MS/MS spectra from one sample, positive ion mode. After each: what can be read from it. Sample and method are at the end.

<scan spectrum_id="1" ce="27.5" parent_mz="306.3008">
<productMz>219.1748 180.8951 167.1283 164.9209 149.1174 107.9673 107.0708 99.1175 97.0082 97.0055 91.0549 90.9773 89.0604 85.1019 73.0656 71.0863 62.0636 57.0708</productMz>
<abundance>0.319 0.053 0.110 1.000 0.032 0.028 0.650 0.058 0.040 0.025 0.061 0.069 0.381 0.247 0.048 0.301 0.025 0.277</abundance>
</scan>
Likely formula C17H36O3 ([M+NH4]+, ion C17H40NO3+). Estimated probability 0.82. Retention time: 3.7 min.
Ranked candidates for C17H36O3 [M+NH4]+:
- 2-(2-tridecoxyethoxy)ethanol, CCCCCCCCCCCCCOCCOCCO: 0.22
- 2-[2-(11-methyldodecoxy)ethoxy]ethanol, CC(C)CCCCCCCCCCOCCOCCO: 0.04
- something else: 0.74
Assigned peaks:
- m/z 57.0708 C4H9+
- m/z 71.0863 C5H11+
- m/z 73.0656 C4H9O+
- m/z 85.1019 C6H13+
- m/z 99.1175 C7H15+
- m/z 107.0708 C4H11O3+

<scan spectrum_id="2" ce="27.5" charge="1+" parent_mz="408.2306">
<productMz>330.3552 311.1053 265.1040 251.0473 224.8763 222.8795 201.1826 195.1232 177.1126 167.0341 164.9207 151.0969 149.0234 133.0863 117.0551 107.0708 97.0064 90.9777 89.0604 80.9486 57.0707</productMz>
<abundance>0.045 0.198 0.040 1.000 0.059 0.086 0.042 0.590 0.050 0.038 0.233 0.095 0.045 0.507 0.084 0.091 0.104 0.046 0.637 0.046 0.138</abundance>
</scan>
Low-mass fragments fit 151.0969 C6H15O4+, 133.0863 C6H13O3+, 117.0551 C5H9O3+, 107.0708 C4H11O3+, 89.0604 C4H9O2+. No formula scored well. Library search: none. The spectrum may be mixed. Retention time: 3.7 min.

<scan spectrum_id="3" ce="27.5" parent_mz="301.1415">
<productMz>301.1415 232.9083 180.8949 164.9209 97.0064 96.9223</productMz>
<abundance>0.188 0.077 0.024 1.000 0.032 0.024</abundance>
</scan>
Ion formula C16H22NaO4+; adduct and structure open. Another ion of the same compound would help confirm this. Some main peaks are unassigned, so the spectrum may be mixed. The spectrum may be mixed. Retention time: 3.7 min.

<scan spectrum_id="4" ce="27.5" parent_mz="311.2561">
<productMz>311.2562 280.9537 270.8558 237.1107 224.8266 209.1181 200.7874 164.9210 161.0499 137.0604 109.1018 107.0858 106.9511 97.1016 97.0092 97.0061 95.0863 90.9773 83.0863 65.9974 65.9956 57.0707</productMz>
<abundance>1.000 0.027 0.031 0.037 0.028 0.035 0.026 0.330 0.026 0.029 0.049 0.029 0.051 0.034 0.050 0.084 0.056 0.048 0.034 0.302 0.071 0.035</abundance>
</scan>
Ion formula C17H36NaO3+; adduct and structure open. Another ion of the same compound would help confirm this. Retention time: 3.8 min.

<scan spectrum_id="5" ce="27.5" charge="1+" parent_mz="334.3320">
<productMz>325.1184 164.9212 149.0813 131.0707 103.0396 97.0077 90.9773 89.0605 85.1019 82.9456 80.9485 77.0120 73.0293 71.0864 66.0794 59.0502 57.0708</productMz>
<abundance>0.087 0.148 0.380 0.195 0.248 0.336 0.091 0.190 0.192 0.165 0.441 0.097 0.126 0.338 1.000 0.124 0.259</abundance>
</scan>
Tentative composition C19H44NO3+. A better scan would help confirm this. Some main peaks are unassigned, so the spectrum may be mixed. Retention time: 3.8 min.

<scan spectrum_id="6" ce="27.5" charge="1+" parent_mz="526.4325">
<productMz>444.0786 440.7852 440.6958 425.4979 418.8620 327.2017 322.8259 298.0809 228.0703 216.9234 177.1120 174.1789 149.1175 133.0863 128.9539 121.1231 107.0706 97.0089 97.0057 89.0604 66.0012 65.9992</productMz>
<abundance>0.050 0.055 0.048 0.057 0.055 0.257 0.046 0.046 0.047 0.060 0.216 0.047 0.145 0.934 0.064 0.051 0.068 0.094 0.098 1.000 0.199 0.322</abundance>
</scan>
Likely formula C27H56O8 ([M+NH4]+, ion C27H60NO8+). A better scan would help confirm this. Estimated probability 0.92. Retention time: 3.8 min.
Ranked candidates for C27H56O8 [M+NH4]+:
- CCCCCCCCCCCCCOCCOCCOCCOCCOCCOCCOCCO: 0.17
- CCCCCCCCCCCC(C)OCCOCCOCCOCCOCCOCCOCCO (in silico): 0.09
- something else: 0.74
Assigned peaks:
- m/z 107.0706 C4H11O3+
- m/z 149.1175 C7H17O3+
- m/z 327.2017 C14H31O8+

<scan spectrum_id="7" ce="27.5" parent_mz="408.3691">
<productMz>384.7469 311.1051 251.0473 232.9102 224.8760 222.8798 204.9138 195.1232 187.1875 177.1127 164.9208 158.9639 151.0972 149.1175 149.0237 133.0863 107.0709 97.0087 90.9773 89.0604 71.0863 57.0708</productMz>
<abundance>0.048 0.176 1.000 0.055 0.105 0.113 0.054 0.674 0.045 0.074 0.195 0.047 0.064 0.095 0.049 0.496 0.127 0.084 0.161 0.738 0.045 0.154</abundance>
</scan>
Tentative composition C22H50NO5+. Estimated probability 0.64. The spectrum may be mixed. Retention time: 3.8 min.
Ranked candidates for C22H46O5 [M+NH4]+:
- 2-[2-[2-(2-tetradecoxyethoxy)ethoxy]ethoxy]ethanol, CCCCCCCCCCCCCCOCCOCCOCCOCCO: 0.39
- CCCCCCCCCCCCC(C)OCCOCCOCCOCCO (in silico): 0.03
- something else: 0.58
Assigned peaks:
- m/z 57.0708 C4H9+
- m/z 71.0863 C5H11+
- m/z 107.0709 C4H11O3+
- m/z 149.1175 C7H17O3+
- m/z 151.0972 C6H15O4+
- m/z 195.1232 C8H19O5+

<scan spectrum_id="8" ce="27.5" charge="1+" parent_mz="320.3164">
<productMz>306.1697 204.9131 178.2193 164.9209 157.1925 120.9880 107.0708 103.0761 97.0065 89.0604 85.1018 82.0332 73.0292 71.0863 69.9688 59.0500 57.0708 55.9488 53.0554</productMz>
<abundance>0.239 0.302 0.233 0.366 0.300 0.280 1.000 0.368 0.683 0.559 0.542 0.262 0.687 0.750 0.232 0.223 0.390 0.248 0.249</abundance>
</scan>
Tentative composition C18H42NO3+. Estimated probability 0.59. Retention time: 3.8 min.
Ranked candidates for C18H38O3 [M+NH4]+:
- 2-(2-tetradecoxyethoxy)ethanol, CCCCCCCCCCCCCCOCCOCCO: 0.34
- something else: 0.66
Assigned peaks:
- m/z 57.0708 C4H9+
- m/z 59.0500 C3H7O+
- m/z 71.0863 C5H11+
- m/z 73.0292 C3H5O2+
- m/z 85.1018 C6H13+
- m/z 103.0761 C5H11O2+
- m/z 107.0708 C4H11O3+

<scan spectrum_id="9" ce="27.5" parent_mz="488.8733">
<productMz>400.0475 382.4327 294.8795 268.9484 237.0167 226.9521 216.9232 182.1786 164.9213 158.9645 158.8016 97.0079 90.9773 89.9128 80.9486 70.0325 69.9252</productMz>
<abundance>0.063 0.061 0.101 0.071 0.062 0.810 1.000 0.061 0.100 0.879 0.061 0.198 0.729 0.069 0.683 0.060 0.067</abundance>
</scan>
Likely inorganic or metal-containing ion. Estimated probability 0.80. Retention time: 3.8 min.

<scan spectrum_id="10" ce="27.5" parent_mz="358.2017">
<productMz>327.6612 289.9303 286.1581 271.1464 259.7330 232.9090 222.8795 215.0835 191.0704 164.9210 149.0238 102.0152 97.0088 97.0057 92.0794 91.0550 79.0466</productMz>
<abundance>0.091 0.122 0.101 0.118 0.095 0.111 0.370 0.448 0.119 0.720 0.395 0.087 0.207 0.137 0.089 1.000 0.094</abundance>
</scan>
Tentative composition C21H28NO4+. The call may need more than this one scan. Retention time: 3.8 min.

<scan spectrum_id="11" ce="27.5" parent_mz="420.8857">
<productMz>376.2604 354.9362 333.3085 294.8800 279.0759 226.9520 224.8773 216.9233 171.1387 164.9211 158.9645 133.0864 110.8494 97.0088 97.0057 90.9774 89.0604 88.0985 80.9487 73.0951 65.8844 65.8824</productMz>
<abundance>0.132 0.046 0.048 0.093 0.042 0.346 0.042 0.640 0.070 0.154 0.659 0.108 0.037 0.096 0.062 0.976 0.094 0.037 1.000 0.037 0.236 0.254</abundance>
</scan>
Likely inorganic or metal-containing ion. Estimated probability 0.80. Retention time: 3.8 min.

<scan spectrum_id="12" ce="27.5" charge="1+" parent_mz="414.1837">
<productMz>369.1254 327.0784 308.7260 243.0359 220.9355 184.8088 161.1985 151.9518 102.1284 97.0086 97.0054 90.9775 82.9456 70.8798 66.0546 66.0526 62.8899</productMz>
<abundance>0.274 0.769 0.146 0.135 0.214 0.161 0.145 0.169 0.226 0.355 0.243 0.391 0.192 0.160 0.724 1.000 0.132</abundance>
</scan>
Precursor loses C2H7N to 369.1254. Low-mass fragments fit 102.1284 C6H16N+. No formula scored well. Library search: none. Retention time: 3.8 min.

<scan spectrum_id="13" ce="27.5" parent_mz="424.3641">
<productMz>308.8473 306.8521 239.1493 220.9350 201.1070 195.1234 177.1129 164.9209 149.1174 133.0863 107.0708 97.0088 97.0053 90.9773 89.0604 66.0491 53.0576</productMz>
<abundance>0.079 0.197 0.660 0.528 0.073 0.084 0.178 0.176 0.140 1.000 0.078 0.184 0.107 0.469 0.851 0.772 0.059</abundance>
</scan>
Likely Laureth-5, CCCCCCCCCCCCOCCOCCOCCOCCOCCO or a close isomer (C22H46O6, [M+NH4]+). A better scan would help confirm this. Estimated probability 0.72. Retention time: 3.8 min.
Ranked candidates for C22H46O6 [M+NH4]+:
- Laureth-5, CCCCCCCCCCCCOCCOCCOCCOCCOCCO: 0.72
- something else: 0.28
Assigned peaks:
- m/z 107.0708 C4H11O3+
- m/z 149.1174 C7H17O3+
- m/z 195.1234 C8H19O5+
- m/z 239.1493 C10H23O6+

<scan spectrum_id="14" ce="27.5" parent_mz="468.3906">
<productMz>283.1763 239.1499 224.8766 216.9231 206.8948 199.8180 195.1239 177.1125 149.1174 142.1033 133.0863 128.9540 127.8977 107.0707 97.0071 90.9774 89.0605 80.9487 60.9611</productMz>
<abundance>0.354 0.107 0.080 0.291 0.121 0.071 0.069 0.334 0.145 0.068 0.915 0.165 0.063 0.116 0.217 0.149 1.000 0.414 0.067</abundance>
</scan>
Likely formula C24H50O7 ([M+NH4]+, ion C24H54NO7+). Estimated probability 0.80. Retention time: 3.8 min.
Ranked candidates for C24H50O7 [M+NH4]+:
- Hexaethylene glycol monododecyl ether, CCCCCCCCCCCCOCCOCCOCCOCCOCCOCCO: 0.20
- something else: 0.80
Assigned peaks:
- m/z 107.0707 C4H11O3+
- m/z 149.1174 C7H17O3+
- m/z 195.1239 C8H19O5+
- m/z 239.1499 C10H23O6+
- m/z 283.1763 C12H27O7+

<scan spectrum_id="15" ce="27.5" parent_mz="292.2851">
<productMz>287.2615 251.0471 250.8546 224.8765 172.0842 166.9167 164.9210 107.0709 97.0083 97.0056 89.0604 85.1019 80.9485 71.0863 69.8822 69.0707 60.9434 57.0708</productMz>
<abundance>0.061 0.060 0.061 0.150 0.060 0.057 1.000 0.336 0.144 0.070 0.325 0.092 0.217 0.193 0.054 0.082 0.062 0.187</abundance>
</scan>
Likely formula C16H34O3 ([M+NH4]+, ion C16H38NO3+). Some main peaks are unassigned, so the spectrum may be mixed. Retention time: 3.8 min.

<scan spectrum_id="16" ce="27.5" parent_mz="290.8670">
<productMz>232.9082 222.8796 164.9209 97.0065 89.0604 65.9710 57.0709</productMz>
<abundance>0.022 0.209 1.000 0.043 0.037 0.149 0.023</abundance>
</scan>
Likely inorganic or metal-containing ion. Estimated probability 0.80. Retention time: 3.8 min.

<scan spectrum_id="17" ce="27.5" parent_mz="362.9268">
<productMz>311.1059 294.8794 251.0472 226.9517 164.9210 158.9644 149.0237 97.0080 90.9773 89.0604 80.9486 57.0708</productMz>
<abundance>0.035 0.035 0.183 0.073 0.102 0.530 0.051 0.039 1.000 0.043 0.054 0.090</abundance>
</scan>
Likely salt cluster ion: C5H5O10Na6+. Estimated probability 0.94. Retention time: 3.9 min.

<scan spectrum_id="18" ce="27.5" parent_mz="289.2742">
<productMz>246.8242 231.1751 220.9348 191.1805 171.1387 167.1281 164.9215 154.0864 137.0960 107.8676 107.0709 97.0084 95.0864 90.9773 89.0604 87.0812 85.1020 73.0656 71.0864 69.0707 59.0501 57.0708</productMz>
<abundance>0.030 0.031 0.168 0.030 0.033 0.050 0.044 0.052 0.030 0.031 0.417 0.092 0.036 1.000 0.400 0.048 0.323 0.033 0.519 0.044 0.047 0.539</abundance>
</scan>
Likely formula C17H36O3 ([M+H]+, ion C17H37O3+). Estimated probability 0.98. Retention time: 3.9 min.
Ranked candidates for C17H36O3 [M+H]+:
- 2-(2-tridecoxyethoxy)ethanol, CCCCCCCCCCCCCOCCOCCO: 0.30
- 2-[2-(11-methyldodecoxy)ethoxy]ethanol, CC(C)CCCCCCCCCCOCCOCCO: 0.04
- something else: 0.66
Assigned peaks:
- m/z 57.0708 C4H9+
- m/z 59.0501 C3H7O+
- m/z 69.0707 C5H9+
- m/z 71.0864 C5H11+
- m/z 85.1020 C6H13+
- m/z 87.0812 C5H11O+
- m/z 107.0709 C4H11O3+

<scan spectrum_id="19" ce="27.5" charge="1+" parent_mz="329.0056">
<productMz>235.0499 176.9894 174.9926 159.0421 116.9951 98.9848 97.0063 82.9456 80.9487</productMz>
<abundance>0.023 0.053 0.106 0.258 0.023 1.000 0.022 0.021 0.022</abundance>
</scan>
Tentative composition C9H19Cl3O4P+. The selected precursor is its M+2 isotope peak. Retention time: 3.9 min.

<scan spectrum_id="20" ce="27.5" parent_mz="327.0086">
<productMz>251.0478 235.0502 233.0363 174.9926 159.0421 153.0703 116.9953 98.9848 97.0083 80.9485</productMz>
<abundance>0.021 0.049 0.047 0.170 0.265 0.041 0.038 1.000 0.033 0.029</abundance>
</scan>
Tentative composition C9H19Cl3O4P+. Retention time: 3.9 min.

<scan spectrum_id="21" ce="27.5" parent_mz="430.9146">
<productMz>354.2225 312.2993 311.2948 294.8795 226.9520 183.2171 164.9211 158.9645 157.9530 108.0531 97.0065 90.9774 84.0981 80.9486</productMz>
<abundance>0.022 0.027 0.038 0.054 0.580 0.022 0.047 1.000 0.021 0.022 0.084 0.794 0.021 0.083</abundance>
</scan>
Likely salt cluster ion: C6H6O12Na7+. Estimated probability 0.84. Retention time: 3.9 min.

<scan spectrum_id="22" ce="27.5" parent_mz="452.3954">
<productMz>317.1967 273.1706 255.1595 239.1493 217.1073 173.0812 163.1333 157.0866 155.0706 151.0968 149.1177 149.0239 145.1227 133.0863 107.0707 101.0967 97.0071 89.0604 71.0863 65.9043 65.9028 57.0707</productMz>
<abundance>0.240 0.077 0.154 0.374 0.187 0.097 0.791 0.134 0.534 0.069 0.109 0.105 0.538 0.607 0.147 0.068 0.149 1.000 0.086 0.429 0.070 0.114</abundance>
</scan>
Likely formula C24H50O6 ([M+NH4]+, ion C24H54NO6+). Estimated probability 0.78. The spectrum may be mixed. Retention time: 3.9 min.
Ranked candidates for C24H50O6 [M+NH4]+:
- CCCCCCCCCCCCCCOCCOCCOCCOCCOCCO: 0.19
- CCCCCCCCCCOCCOCCOCCOCCOCCOCCCC: 0.09
- something else: 0.72
Assigned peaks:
- m/z 57.0707 C4H9+
- m/z 71.0863 C5H11+
- m/z 101.0967 C6H13O+
- m/z 107.0707 C4H11O3+
- m/z 145.1227 C8H17O2+
- m/z 149.1177 C7H17O3+
- m/z 151.0968 C6H15O4+
- m/z 155.0706 C8H11O3+
- m/z 157.0866 C8H13O3+
- m/z 163.1333 C8H19O3+
- m/z 173.0812 C8H13O4+
- m/z 239.1493 C10H23O6+

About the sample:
Organism or sample type: Homo sapiens
MS platform: Thermo Q Exactive Orbitrap
Study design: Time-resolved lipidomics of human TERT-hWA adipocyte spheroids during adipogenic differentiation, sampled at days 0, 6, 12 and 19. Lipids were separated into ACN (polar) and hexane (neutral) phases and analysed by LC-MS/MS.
Extract: hexane phase
Treatment: adipogenic differentiation cocktail
Material: Adipocyte spheroids
Method: hexane phase; reversed phase C18; positive mode
Strain: TERT-hWA
Time: day 0
Dataset: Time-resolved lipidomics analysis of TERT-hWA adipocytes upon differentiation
